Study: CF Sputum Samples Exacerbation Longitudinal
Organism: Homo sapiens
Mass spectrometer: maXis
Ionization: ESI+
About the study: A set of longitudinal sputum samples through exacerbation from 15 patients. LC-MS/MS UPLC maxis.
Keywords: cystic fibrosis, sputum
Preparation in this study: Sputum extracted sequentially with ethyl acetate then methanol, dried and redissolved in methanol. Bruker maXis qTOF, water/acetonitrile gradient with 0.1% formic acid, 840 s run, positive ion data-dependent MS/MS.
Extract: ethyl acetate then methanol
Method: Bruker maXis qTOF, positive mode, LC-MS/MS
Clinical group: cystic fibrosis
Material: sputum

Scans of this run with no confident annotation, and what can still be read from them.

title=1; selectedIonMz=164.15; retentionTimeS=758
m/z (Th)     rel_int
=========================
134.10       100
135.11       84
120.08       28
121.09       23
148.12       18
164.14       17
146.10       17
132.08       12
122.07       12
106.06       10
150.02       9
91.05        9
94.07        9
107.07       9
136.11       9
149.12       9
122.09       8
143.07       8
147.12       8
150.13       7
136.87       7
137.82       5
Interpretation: Ion C11H18N+, likely [M+H]+ of C11H17N; structure open. A better scan would help confirm this.

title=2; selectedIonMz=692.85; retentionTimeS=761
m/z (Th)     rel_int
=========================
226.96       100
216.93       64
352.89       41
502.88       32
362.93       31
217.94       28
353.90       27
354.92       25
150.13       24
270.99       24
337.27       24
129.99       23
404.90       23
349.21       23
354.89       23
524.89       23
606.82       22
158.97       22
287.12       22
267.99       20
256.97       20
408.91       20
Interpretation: Reads as inorganic or metal-containing ion.

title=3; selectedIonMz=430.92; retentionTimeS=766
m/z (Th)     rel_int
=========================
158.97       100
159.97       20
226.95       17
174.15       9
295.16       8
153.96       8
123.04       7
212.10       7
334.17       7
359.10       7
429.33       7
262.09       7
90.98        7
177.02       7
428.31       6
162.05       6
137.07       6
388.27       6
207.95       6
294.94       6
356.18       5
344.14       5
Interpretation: Reads as inorganic or metal-containing ion. A better scan would help confirm this.

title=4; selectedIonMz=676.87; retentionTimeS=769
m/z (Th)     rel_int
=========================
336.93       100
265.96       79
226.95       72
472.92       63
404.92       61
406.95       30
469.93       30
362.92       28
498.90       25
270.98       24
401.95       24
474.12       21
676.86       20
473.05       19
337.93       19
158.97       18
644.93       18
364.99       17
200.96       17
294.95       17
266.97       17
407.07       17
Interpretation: Reads as inorganic or metal-containing ion.

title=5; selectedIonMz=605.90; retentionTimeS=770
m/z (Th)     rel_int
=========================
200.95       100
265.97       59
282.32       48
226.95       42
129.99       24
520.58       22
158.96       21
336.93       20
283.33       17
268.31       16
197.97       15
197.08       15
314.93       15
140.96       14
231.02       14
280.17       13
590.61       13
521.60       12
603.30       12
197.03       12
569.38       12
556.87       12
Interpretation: Reads as inorganic or metal-containing ion.

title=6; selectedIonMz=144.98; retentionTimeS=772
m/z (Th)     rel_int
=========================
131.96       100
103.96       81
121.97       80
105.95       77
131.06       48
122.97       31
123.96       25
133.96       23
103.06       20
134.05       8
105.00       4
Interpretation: Reads as inorganic or metal-containing ion.

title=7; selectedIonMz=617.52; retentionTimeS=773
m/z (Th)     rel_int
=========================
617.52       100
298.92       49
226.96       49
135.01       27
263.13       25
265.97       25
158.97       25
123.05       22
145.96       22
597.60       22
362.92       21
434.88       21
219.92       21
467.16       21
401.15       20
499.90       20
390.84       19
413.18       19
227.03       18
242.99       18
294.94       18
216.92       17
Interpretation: Reads as inorganic or metal-containing ion.

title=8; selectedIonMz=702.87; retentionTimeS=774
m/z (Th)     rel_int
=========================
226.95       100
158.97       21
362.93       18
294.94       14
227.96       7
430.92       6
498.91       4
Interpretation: Likely salt cluster ion: C10O10F15Na6+.

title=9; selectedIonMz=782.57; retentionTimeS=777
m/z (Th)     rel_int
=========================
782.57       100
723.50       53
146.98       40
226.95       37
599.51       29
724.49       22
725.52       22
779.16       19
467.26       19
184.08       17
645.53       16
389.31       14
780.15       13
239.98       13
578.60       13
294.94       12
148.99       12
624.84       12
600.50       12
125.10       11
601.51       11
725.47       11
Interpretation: Tentative composition C42H82NNaO8P+. This ion alone may not settle the call.

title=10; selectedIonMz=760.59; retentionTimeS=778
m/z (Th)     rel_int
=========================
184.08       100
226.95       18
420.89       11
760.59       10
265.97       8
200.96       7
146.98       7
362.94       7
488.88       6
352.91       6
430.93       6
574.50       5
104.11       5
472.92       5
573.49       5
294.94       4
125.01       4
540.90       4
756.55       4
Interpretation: Ion C42H83NO8P+, likely [M+H]+ of C42H82NO8P; structure open. Likely class: Glycerophospholipids.

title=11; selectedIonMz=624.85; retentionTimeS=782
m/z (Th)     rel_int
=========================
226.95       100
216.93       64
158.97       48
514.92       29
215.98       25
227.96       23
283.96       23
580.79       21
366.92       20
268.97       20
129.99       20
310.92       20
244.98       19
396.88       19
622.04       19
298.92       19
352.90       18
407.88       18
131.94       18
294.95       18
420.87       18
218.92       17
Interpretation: Reads as inorganic or metal-containing ion.

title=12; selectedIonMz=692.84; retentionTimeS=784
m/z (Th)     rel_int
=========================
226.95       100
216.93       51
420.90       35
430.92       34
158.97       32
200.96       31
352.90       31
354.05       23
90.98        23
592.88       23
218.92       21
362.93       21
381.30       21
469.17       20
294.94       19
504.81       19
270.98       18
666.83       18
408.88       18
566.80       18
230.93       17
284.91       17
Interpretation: Reads as inorganic or metal-containing ion.

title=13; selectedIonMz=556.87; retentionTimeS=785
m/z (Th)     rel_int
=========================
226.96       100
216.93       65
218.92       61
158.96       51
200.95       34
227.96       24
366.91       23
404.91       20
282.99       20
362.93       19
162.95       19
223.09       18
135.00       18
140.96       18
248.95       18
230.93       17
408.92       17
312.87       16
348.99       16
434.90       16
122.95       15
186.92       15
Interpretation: Reads as inorganic or metal-containing ion.

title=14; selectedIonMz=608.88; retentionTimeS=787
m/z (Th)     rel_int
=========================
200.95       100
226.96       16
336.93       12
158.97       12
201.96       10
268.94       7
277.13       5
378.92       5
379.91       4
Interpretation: Reads as inorganic or metal-containing ion.

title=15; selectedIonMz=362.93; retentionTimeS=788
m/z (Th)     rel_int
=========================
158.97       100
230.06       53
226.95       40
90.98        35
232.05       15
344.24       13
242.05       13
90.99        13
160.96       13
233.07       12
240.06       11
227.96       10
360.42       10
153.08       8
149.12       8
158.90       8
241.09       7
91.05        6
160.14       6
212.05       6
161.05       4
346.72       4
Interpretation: Reads as inorganic or metal-containing ion. A better scan would help confirm this.
